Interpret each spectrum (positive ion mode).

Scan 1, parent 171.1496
BIG PEAKS [>40%] | 171.1488 [C9H19N2O+ precursor]
MID-SIZE PEAKS [10-40%] | 153.1384 [C9H17N2+],153.1021,100.1124 [C6H14N+]
SMALL PEAKS [<10%] | 154.1222 [C9H16NO+],144.1383 [C8H18NO+],144.1017,141.1022 [C7H13N2O+],129.1023 [C6H13N2O+],127.0866 [C6H11N2O+],126.0911 [C7H12NO+],125.1073 [C7H13N2+],125.0708,115.0868 [C5H11N2O+],114.0913 [C6H12NO+],113.0711 [C5H9N2O+],112.1122 [C7H14N+],112.0759 [C6H10NO+],111.0919 [C6H11N2+],109.0761 [C6H9N2+],108.0812 [C7H10N+],102.0917 [C5H12NO+],101.0712 [C4H9N2O+],100.0761 [C5H10NO+],99.0920 [C5H11N2+],99.0556 [C4H7N2O+],98.0968 [C6H12N+],98.0605 [C5H8NO+],97.0763 [C5H9N2+],88.9531,88.0761 [C4H10NO+],86.0605 [C4H8NO+],85.0765 [C4H9N2+],84.0812 [C5H10N+],83.0609 [C4H7N2+],82.0657 [C5H8N+]
Which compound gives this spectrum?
Ion C9H19N2O+, likely [M+H]+ of C9H18N2O; structure open. This scan alone may not settle the call. (p = 0.77). RT 0.3 min.

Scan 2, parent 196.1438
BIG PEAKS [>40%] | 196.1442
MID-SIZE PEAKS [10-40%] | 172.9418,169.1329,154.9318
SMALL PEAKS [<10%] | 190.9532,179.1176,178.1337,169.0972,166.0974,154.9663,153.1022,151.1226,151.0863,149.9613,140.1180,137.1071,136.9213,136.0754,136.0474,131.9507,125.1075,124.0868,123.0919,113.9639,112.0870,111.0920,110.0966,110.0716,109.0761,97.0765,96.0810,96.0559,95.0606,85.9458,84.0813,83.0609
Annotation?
Losses from the precursor: NH3 to 179.1176, H2O to 178.1337, HCN to 169.1329, CH3NO to 151.1226. By mass alone: 166.0974 C8H12N3O+, 153.1022 C8H13N2O+, 151.1226 C9H15N2+, 151.0863 C8H11N2O+, 140.1180 C7H14N3+, 137.1071 C8H13N2+, 136.0754 C8H10NO+, 125.1075 C7H13N2+, 124.0868 C6H10N3+, 123.0919 C7H11N2+, 112.0870 C5H10N3+, 111.0920 C6H11N2+, 110.0966 C7H12N+, 110.0716 C5H8N3+, 109.0761 C6H9N2+, 97.0765 C5H9N2+, 96.0810 C6H10N+, 96.0559 C4H6N3+, 95.0606 C5H7N2+, 84.0813 C5H10N+, 83.0609 C4H7N2+. Possible markers: 110.0716 (histidine immonium), 84.0813 (lysine or pipecolate immonium). RT 0.3 min.

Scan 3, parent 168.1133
BIG PEAKS [>40%] | 168.1129 [C8H14N3O+ precursor],84.9602
MID-SIZE PEAKS [10-40%] | 141.1021 [C7H13N2O+],123.0916 [C7H11N2+],109.0763 [C6H9N2+],97.0765 [C5H9N2+],85.9636
SMALL PEAKS [<10%] | 151.1224,151.0865 [C8H11N2O+],150.1024 [C8H12N3+],141.1385,139.1226,139.0872 [C7H11N2O+],138.1024 [C7H12N3+],127.1225,127.0865 [C6H11N2O+],127.0390,126.1025 [C6H12N3+],126.0551,125.1074 [C7H13N2+],125.0709 [C6H9N2O+],113.1076 [C6H13N2+],112.0870 [C5H10N3+],112.0756 [C6H10NO+],111.0919 [C6H11N2+],110.0712 [C5H8N3+],110.0599 [C6H8NO+],102.9705,99.0920 [C5H11N2+],96.0811 [C6H10N+],95.0607 [C5H7N2+],94.0652 [C6H8N+],86.0604 [C4H8NO+],84.0811 [C5H10N+],83.0609 [C4H7N2+],82.0657 [C5H8N+]
What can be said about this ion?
Ion formula probably C8H14N3O+. (p = 0.80). RT 0.3 min.

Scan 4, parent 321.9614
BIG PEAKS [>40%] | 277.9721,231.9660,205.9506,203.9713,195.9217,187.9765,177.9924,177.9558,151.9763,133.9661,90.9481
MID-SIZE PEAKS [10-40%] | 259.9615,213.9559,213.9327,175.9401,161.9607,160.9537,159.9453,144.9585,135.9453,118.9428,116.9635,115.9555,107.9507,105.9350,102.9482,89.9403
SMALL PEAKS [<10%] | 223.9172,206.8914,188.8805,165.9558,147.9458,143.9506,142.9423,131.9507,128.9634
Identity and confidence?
Reads as inorganic or metal-containing ion. (p = 0.80). RT 0.7 min.

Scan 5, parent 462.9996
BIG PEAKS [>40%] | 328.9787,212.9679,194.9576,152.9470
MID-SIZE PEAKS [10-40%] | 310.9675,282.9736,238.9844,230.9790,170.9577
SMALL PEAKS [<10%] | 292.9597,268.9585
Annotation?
Reads as inorganic or metal-containing ion. (p = 0.80). RT 0.8 min.

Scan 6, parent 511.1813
BIG PEAKS [>40%] | 263.1273 [C15H19O4+]
MID-SIZE PEAKS [10-40%] | 245.1167 [C15H17O3+],217.1217 [C14H17O2+],203.1068 [C13H15O2+]
SMALL PEAKS [<10%] | 309.8974,235.1324 [C14H19O3+],227.1058,201.1271 [C14H17O+],127.0390 [C6H7O3+],109.0287 [C6H5O2+],97.0288 [C5H5O2+],85.0291 [C4H5O2+]
Which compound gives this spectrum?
Ion C24H31O12+, likely [M+H]+ of C24H30O12; structure open. (p = 0.81). RT 2.2 min.

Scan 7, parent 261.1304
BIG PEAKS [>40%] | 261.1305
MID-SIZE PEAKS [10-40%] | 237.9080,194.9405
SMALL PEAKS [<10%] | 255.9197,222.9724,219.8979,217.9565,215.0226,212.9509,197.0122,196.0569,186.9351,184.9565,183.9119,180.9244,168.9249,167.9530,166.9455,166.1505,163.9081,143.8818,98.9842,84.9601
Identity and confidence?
Reads as inorganic or metal-containing ion. (p = 0.80). RT 2.3 min.

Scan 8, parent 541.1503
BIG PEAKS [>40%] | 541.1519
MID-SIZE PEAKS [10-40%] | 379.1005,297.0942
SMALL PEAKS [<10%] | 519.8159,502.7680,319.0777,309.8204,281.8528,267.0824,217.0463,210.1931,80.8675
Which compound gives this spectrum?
Ion formula probably C22H30NaO14+. This scan alone may not settle the call. RT 2.6 min.

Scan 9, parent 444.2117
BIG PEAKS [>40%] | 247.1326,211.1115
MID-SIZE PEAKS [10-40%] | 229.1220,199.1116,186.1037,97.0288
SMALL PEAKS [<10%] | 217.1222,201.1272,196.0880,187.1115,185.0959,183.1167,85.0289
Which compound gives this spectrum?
By mass alone: 97.0288 C5H5O2+. Formula candidates: C23H30N3O6+ (100% of fragment height). RT 2.8 min.

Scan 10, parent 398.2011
BIG PEAKS [>40%] | 133.0495 [C5H9O4+],115.0392 [C5H7O3+],97.0288 [C5H5O2+],85.0289 [C4H5O2+]
MID-SIZE PEAKS [10-40%] | 266.0894,145.0493 [C6H9O4+],127.0390 [C6H7O3+],111.0809 [C7H11O+],87.0445 [C4H7O2+]
SMALL PEAKS [<10%] | 259.0811,241.0714,183.1022 [C10H15O3+],165.0908 [C10H13O2+],163.0606 [C6H11O5+],150.0770 [C5H12NO4+],109.0293 [C6H5O2+],107.0862 [C8H11+],93.0706 [C7H9+],91.0550 [C7H7+]
Annotation?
[M+NH4]+ of C16H28O10; a weak lead is C=C(C)CCOC1OC(COC2OCC(O)C(O)C2O)C(O)C(O)C1O or something close to it. (p = 0.52). RT 2.8 min.
Ranked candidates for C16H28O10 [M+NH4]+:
  C=C(C)CCOC1OC(COC2OCC(O)C(O)C2O)C(O)C(O)C1O: 8%
  C=C(C)CCOC1OC(COC2OC(CO)C(O)C2O)C(O)C(O)C1O: 5%
  CCC=CCOC1OC(COC2OCC(O)C(O)C2O)C(O)C(O)C1O: 5%
  none of these: 82%

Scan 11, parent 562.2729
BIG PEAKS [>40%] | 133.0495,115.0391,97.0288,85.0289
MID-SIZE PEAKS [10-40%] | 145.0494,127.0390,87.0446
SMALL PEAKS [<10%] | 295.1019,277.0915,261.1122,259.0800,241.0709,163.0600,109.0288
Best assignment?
By mass alone: 163.0600 C6H11O5+, 145.0494 C6H9O4+, 133.0495 C5H9O4+, 127.0390 C6H7O3+, 115.0391 C5H7O3+, 97.0288 C5H5O2+, 87.0446 C4H7O2+, 85.0289 C4H5O2+. RT 2.9 min.

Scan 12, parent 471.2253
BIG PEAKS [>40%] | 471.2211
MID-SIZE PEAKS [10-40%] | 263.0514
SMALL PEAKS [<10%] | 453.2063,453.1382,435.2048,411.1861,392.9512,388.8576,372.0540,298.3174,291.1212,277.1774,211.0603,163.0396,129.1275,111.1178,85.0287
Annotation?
Losses from the precursor: 2 H2O to 435.2048. By mass alone: 129.1275 C8H17O+, 85.0287 C4H5O2+. RT 2.9 min.

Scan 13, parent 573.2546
BIG PEAKS [>40%] | 249.1482 [C15H21O3+],231.1376 [C15H19O2+],213.1272 [C15H17O+]
MID-SIZE PEAKS [10-40%] | 411.1265,201.1274 [C14H17O+],198.1037 [C14H14O+•]
SMALL PEAKS [<10%] | 573.2606 [C27H41O13+ precursor],413.1435 [C19H25O10+],189.1279 [C13H17O+],185.1333 [C14H17+],157.1015 [C12H13+],85.0292 [C4H5O2+]
What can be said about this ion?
Ion C27H41O13+, likely [M+H]+ of C27H40O13; structure open. (p = 0.86). RT 3.0 min.

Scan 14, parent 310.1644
BIG PEAKS [>40%] | 310.1645 [C16H24NO5+ precursor]
MID-SIZE PEAKS [10-40%] | 219.0650,191.0701 [C11H11O3+],104.1073 [C5H14NO+]
SMALL PEAKS [<10%] | 251.0911 [C13H15O5+],207.0650 [C11H11O4+],193.0494 [C10H9O4+],175.0387,147.0437 [C9H7O2+],102.0917 [C5H12NO+]
Best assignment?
[M]+ of C16H24NO5; a weak lead is Sinapine, COc1cc(C=CC(=O)OCC[N+](C)(C)C)cc(OC)c1O or something close to it. (p = 0.57). RT 3.0 min.
Ranked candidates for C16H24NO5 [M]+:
  Sinapine, COc1cc(C=CC(=O)OCC[N+](C)(C)C)cc(OC)c1O: 38%
  none of these: 62%

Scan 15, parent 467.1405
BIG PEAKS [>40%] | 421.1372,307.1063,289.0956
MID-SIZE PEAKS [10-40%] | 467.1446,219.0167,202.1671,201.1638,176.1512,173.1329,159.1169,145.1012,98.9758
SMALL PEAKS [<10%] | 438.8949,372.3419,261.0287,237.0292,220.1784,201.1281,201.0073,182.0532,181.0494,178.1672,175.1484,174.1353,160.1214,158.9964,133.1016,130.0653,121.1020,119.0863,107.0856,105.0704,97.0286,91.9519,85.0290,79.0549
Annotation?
Losses from the precursor: CH2O2 to 421.1372. By mass alone: 174.1353 C6H16N5O+, 173.1329 C13H17+, 159.1169 C12H15+, 145.1012 C11H13+, 133.1016 C10H13+, 130.0653 C9H8N+, 107.0856 C8H11+, 105.0704 C8H9+, 97.0286 C5H5O2+. RT 3.0 min.

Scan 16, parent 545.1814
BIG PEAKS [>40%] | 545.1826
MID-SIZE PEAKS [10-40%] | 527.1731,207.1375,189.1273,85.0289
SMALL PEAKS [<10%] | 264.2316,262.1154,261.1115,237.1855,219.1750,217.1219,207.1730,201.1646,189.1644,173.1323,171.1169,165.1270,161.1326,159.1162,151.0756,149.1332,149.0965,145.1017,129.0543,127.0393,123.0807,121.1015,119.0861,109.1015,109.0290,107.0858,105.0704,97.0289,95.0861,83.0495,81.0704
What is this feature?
Losses from the precursor: H2O to 527.1731. By mass alone: 173.1323 C13H17+, 171.1169 C13H15+, 161.1326 C12H17+, 151.0756 C9H11O2+, 149.0965 C10H13O+, 145.1017 C11H13+, 129.0543 C6H9O3+, 127.0393 C6H7O3+, 123.0807 C8H11O+, 121.1015 C9H13+, 119.0861 C9H11+, 109.1015 C8H13+, 109.0290 C6H5O2+, 107.0858 C8H11+, 105.0704 C8H9+, 97.0289 C5H5O2+, 85.0289 C4H5O2+, 83.0495 C5H7O+, 81.0704 C6H9+. Formula candidates: C32H25N4O5+ (88% of fragment height). RT 3.1 min.

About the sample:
Source: Stachytarpheta cayennensis
Mass spectrometer: Q Exactive
Sample: material: plant; latitude and longitude as deposited: 21.62 N, 158.01 W; method: C18 reverse phase, positive mode, Q Exactive; extract: methanol-water (4:1)
Project: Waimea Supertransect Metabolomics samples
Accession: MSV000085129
